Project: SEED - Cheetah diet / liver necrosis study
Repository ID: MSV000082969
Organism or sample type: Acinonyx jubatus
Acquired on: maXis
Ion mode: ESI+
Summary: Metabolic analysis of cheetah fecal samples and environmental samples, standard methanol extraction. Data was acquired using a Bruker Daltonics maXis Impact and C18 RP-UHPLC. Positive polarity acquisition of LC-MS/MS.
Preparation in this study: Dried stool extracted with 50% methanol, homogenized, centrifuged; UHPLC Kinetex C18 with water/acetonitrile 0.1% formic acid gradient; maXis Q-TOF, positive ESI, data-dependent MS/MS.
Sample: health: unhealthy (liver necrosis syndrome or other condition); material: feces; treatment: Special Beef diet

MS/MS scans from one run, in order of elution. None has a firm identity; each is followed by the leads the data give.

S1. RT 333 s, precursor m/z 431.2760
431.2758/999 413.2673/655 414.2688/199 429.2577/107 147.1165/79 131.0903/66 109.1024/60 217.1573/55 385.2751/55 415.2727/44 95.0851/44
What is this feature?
Tentative composition C24H40NaO5+. This ion alone may not settle the call.
Peak assignments: 431.2758 precursor; 413.2673 C24H38NaO4+ (H2O lost); 217.1573 C15H21O+; 147.1165 C11H15+; 95.0851 C7H11+

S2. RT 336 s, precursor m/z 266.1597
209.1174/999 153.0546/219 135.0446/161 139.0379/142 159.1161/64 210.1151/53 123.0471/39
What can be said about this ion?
No confident match or formula.

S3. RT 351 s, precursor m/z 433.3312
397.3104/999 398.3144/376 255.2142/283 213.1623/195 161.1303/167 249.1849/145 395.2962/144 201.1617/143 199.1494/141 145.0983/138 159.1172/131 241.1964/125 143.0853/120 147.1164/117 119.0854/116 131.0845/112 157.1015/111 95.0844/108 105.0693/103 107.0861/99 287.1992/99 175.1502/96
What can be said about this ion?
The ion is C27H45O4+. Class: Steroids and steroid derivatives. A better scan would help confirm this.
Peak assignments: 397.3104 C27H41O2+ (2 H2O lost); 287.1992 C19H27O2+; 249.1849 C16H25O2+; 159.1172 C12H15+; 157.1015 C12H13+; 147.1164 C11H15+; 143.0853 C11H11+; 131.0845 C10H11+; 119.0854 C9H11+; 107.0861 C8H11+; 105.0693 C8H9+; 95.0844 C7H11+

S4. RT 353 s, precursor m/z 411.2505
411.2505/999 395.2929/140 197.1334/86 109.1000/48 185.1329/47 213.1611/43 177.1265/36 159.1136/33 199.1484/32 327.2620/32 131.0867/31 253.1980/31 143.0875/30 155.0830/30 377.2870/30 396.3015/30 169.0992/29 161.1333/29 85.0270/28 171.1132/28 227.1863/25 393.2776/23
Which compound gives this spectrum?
Tentative composition C24H36NaO4+.

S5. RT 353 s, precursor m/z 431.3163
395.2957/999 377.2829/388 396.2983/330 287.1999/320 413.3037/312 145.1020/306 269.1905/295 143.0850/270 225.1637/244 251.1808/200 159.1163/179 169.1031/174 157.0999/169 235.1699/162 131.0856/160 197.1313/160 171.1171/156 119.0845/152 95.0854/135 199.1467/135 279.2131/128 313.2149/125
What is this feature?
The ion is C27H43O4+. Class: Steroids and steroid derivatives.
Peak assignments: 413.3037 C27H41O3+ (H2O lost); 377.2829 C27H37O+ (3 H2O lost); 313.2149 C21H29O2+; 287.1999 C19H27O2+; 269.1905 C19H25O+; 235.1699 C15H23O2+; 225.1637 C17H21+; 197.1313 C15H17+; 171.1171 C13H15+; 159.1163 C12H15+; 143.0850 C11H11+; 131.0856 C10H11+; 119.0845 C9H11+; 95.0854 C7H11+

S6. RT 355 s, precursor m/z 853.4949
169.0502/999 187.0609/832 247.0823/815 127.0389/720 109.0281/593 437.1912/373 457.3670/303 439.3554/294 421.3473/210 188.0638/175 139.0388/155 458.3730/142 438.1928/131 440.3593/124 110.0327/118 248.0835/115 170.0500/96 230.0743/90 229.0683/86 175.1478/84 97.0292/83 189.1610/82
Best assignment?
Ion C45H73O15+, likely [M+H]+ of C45H72O15; structure open. Class: Prenol lipids. A better scan would help confirm this.
Peak assignments: 457.3670 C30H49O3+; 439.3554 C30H47O2+; 437.1912 C33H25O+; 421.3473 C30H45O+; 175.1478 C13H19+; 169.0502 C8H9O4+; 139.0388 C7H7O3+; 127.0389 C6H7O3+; 109.0281 C6H5O2+; 97.0292 C5H5O2+

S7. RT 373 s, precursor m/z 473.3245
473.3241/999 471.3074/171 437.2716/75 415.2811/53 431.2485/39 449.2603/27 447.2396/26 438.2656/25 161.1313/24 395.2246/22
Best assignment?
Tentative composition C27H46NaO5+. A better scan would help confirm this.

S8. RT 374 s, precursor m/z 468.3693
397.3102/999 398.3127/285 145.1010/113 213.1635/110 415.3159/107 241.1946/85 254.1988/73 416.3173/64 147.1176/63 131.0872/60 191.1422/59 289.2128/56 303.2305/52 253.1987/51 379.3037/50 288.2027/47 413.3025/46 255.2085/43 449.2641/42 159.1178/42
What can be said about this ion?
Likely trihydroxycholestanoic acid, CC(CCCC(C)C1CCC2C3C(O)CC4CC(O)CCC4(C)C3CC(O)C12C)C(=O)O or a close isomer (C27H46O5, [M+NH4]+). Class: Steroids and steroid derivatives. A better scan would help confirm this.
Peak assignments: 416.3173 C26H42NO3+ (CH8O2 lost); 397.3102 C27H41O2+ (H9NO3 lost); 241.1946 C18H25+; 213.1635 C16H21+; 191.1422 C13H19O+; 147.1176 C11H15+; 145.1010 C11H13+
Structure candidates for C27H46O5 [M+NH4]+, most likely first: 9% trihydroxycholestanoic acid, CC(CCCC(C)C1CCC2C3C(O)CC4CC(O)CCC4(C)C3CC(O)C12C)C(=O)O; 5% CCCC1C(O)C2C(CC(O)C3(C)C(C(C)CCC(=O)O)CCC23)C2(C)CCC(O)CC12; 5% 1beta,3alpha,7alpha-trihydroxy-5beta-cholestan-26-oic acid, CC(CCCC(C)C1CCC2C3C(O)CC4CC(O)CC(O)C4(C)C3CCC12C)C(=O)O; 4% CC(CCCC(C)C1CC(O)C2C3C(O)CC4CC(O)CCC4(C)C3CCC12C)C(=O)O; 77% other

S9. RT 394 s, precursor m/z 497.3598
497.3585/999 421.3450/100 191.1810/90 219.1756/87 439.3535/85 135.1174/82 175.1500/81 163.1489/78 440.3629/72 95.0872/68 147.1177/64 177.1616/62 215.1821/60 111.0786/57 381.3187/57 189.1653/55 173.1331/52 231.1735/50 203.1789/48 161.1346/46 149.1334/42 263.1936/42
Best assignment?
Tentative composition C30H50NaO4+. A better scan would help confirm this.

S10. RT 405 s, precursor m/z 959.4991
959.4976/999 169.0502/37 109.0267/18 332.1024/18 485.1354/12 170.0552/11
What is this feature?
Ion C49H76NaO17+, likely [M+Na]+ of C49H76O17; structure open. Class: Prenol lipids. This ion alone may not settle the call.
Peak assignments: 959.4976 precursor; 169.0502 C8H9O4+; 109.0267 C4H6NaO2+

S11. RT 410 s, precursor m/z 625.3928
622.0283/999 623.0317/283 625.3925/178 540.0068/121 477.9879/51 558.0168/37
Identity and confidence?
Tentative composition C34H57O10+. This spectrum alone may not be enough to confirm it. Much of the strong signal is not assigned to this ion.

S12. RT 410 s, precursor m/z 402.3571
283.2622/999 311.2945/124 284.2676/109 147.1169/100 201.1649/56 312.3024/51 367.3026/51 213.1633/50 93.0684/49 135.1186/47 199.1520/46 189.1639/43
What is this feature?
Tentative composition C23H48NO4+.
Peak assignments: 311.2945 C20H39O2+ (C3H9NO2 lost); 283.2622 C18H35O2+; 213.1633 C16H21+; 189.1639 C14H21+; 147.1169 C11H15+

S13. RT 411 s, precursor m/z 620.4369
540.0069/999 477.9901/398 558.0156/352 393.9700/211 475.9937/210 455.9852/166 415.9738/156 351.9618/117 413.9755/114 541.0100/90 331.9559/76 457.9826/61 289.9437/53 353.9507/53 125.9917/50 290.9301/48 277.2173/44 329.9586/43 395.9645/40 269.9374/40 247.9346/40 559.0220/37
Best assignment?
Tentative composition C32H62NO10+. This spectrum alone may not be enough to confirm it. Much of the strong signal is not assigned to this ion.

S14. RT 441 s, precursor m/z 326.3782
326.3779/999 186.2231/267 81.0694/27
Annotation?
The ion is C22H48N+. A better scan would help confirm this.

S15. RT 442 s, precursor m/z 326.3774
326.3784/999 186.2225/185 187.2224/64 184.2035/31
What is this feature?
Likely Didecyl-dimethylammonium, CCCCCCCCCC[N+](C)(C)CCCCCCCCCC or a close isomer (C22H48N, [M]+).

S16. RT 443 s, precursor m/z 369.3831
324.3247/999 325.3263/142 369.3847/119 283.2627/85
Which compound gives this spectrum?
Likely Stearamidopropyl dimethylamine, CCCCCCCCCCCCCCCCCC(=O)NCCCN(C)C or a close isomer (C23H48N2O, [M+H]+). Class: Fatty Acyls.
Peak assignments: 369.3847 precursor; 324.3247 C21H42NO+ (C2H7N lost)
Structure candidates for C23H48N2O [M+H]+, most likely first: 80% Stearamidopropyl dimethylamine, CCCCCCCCCCCCCCCCCC(=O)NCCCN(C)C; 20% other

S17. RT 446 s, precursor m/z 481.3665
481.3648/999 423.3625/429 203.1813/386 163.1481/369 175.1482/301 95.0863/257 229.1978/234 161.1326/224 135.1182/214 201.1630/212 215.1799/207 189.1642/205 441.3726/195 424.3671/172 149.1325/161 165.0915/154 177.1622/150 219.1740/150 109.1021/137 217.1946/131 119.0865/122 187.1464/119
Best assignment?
Ion C30H50NaO3+, likely [M+Na]+ of C30H50O3; structure open.
Peak assignments: 481.3648 precursor; 441.3726 C30H49O2+ (HNaO lost); 423.3625 C30H47O+ (H3NaO2 lost); 219.1740 C15H23O+; 217.1946 C16H25+; 215.1799 C16H23+; 201.1630 C15H21+; 189.1642 C14H21+; 175.1482 C13H19+; 165.0915 C10H13O2+; 163.1481 C12H19+; 161.1326 C12H17+; 149.1325 C11H17+; 95.0863 C7H11+

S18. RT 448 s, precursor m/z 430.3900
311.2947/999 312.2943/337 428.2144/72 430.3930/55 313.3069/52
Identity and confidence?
Tentatively bis(2-hydroxyethyl)-methyl-(2-octadecanoyloxyethyl)azanium, CCCCCCCCCCCCCCCCCC(=O)OCC[N+](C)(CCO)CCO or a related isomer (C25H52NO4, [M]+).
Peak assignments: 430.3930 precursor; 311.2947 C20H39O2+
Structure candidates, most likely first: 62% bis(2-hydroxyethyl)-methyl-(2-octadecanoyloxyethyl)azanium, CCCCCCCCCCCCCCCCCC(=O)OCC[N+](C)(CCO)CCO as [M]+; 4% 2-(2-prop-2-enoxyethoxy)ethyl octadecanoate, C=CCOCCOCCOC(=O)CCCCCCCCCCCCCCCCC as [M+NH4]+; 3% 2-[2-[2-(methylamino)ethoxy]ethoxy]ethyl octadecanoate, CCCCCCCCCCCCCCCCCC(=O)OCCOCCOCCNC as [M+H]+; 31% other

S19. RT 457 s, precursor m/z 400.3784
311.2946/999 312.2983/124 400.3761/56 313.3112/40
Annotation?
Tentatively 2-hydroxyethyl-dimethyl-(2-octadecanoyloxyethyl)azanium, CCCCCCCCCCCCCCCCCC(=O)OCC[N+](C)(C)CCO or a related isomer (C24H50NO3, [M]+).
Peak assignments: 400.3761 precursor; 311.2946 C20H39O2+ (C4H11NO lost)
Structure candidates for C24H50NO3 [M]+, most likely first: 59% 2-hydroxyethyl-dimethyl-(2-octadecanoyloxyethyl)azanium, CCCCCCCCCCCCCCCCCC(=O)OCC[N+](C)(C)CCO; 41% other

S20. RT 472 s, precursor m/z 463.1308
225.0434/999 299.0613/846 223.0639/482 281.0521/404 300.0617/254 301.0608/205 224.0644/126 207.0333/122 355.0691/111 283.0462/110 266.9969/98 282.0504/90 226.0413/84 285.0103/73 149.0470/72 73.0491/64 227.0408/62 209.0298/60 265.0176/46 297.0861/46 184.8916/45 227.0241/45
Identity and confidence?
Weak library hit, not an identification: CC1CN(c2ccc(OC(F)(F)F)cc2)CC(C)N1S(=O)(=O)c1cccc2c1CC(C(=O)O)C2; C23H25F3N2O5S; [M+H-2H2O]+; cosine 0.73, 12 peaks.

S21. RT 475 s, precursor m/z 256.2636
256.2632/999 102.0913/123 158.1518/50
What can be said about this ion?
Ion C16H34NO+, likely [M+H]+ of C16H33NO; structure open. A better scan would help confirm this.
Peak assignments: 256.2632 precursor; 102.0913 C5H12NO+
Structure candidates for C16H33NO [M+H]+, most likely first: 30% Palmitamide, CCCCCCCCCCCCCCCC(N)=O; 6% N-dodecylbutanamide, CCCCCCCCCCCCNC(=O)CCC; 3% N-tetradecylacetamide, CCCCCCCCCCCCCCNC(C)=O; 61% other

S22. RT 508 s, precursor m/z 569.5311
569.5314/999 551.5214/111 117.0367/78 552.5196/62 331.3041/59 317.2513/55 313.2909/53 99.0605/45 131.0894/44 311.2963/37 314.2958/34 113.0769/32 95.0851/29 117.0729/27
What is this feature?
Tentative composition C39H69O2+. A better scan would help confirm this.
